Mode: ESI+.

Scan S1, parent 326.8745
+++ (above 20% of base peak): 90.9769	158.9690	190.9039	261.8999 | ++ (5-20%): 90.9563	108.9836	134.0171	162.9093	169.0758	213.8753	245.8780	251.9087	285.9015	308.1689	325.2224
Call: Likely inorganic or metal-containing ion. RT 870 s.

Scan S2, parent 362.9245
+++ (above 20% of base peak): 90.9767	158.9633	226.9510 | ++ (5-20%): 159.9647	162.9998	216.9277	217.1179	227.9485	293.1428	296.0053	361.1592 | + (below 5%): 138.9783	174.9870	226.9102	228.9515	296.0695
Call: Likely inorganic or metal-containing ion. RT 871 s.

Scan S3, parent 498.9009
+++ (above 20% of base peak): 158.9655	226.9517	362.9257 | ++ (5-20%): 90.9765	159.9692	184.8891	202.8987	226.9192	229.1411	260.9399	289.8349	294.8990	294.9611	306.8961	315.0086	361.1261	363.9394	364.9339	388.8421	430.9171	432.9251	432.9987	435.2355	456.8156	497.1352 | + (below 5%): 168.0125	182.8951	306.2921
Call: Likely inorganic or metal-containing ion. RT 873 s.

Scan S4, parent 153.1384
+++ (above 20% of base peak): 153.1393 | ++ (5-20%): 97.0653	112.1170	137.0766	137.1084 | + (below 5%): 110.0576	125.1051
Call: Tentative composition C9H17N2+. RT 873 s.

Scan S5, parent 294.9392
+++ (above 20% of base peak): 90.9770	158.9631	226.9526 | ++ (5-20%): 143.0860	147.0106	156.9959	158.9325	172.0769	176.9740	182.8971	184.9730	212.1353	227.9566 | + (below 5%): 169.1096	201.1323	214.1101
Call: Likely inorganic or metal-containing ion. RT 874 s.

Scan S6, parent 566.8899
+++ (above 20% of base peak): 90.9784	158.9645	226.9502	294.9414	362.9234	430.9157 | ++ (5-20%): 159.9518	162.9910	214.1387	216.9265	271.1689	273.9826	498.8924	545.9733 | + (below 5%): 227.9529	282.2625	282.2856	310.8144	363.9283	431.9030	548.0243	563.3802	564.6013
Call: Likely inorganic or metal-containing ion. RT 876 s.

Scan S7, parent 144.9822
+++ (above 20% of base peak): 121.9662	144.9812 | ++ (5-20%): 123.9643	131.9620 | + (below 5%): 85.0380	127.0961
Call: Likely inorganic or metal-containing ion. RT 877 s.

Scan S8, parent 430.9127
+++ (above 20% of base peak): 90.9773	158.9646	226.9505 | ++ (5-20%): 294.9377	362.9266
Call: Likely inorganic or metal-containing ion. RT 878 s.

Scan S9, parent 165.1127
+++ (above 20% of base peak): 148.0860 [C8H10N3+ (NH3 lost)]	165.1137 [C8H13N4+ precursor] | ++ (5-20%): 83.0586	107.0629	116.9502	124.0864 [C6H10N3+ (C2H3N lost)]	125.0858 | + (below 5%): 119.8460	123.0768	132.9471
Call: Tentative composition C8H13N4+. This scan alone may not settle the call. RT 879 s.

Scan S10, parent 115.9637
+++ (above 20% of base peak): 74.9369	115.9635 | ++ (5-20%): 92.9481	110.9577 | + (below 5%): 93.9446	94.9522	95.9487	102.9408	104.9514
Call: Likely inorganic or metal-containing ion. RT 882 s.

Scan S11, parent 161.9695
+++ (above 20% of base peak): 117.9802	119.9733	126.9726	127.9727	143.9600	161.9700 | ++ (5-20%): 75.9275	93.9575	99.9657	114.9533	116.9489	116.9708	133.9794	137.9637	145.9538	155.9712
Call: Likely inorganic or metal-containing ion. RT 882 s.

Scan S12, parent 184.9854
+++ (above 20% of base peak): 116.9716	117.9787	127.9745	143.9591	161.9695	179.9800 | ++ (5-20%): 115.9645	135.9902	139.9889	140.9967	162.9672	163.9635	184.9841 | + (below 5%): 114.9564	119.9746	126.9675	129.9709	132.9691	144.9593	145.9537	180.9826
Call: Likely inorganic or metal-containing ion. RT 883 s.

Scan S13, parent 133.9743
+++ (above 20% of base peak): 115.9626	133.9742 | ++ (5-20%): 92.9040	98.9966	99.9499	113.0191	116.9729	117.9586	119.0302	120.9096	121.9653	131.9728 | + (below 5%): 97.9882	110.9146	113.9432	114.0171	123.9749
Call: Likely inorganic or metal-containing ion. RT 883 s.

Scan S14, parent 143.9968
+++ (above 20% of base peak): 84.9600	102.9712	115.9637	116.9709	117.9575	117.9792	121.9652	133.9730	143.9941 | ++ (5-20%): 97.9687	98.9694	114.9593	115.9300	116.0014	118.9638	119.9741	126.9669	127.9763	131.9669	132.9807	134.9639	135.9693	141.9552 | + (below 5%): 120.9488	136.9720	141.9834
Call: Likely inorganic or metal-containing ion. RT 884 s.

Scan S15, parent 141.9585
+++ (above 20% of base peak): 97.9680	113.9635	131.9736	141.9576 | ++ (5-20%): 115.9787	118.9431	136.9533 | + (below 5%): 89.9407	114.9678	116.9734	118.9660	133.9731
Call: Likely inorganic or metal-containing ion. RT 885 s.

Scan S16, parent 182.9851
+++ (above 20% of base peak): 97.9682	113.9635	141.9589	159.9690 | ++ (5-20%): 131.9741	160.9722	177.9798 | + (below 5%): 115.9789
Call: Likely inorganic or metal-containing ion. RT 886 s.

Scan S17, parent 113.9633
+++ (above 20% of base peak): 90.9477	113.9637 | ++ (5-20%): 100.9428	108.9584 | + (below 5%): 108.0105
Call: Likely inorganic or metal-containing ion. RT 887 s.

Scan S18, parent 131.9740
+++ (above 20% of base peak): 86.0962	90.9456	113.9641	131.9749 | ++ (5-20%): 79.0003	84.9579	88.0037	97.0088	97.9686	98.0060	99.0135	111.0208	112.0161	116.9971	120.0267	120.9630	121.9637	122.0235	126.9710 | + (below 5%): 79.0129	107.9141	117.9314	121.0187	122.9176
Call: Likely inorganic or metal-containing ion. RT 887 s.

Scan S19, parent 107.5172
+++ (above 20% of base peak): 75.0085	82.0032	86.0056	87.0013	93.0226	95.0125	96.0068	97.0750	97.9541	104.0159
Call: Unassigned. RT 889 s.

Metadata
Organism: Mus musculus
MS platform: maXis
Preparation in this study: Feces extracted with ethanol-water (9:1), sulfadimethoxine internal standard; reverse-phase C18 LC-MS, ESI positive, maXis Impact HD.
Run details: material: feces; extract: ethanol-water (9:1); health: HCC; method: reverse phase C18, ESI positive, maXis Impact HD; treatment: high-fat diet; strain: C57Bl/6; antibiotics: none; time: 11 months
Study: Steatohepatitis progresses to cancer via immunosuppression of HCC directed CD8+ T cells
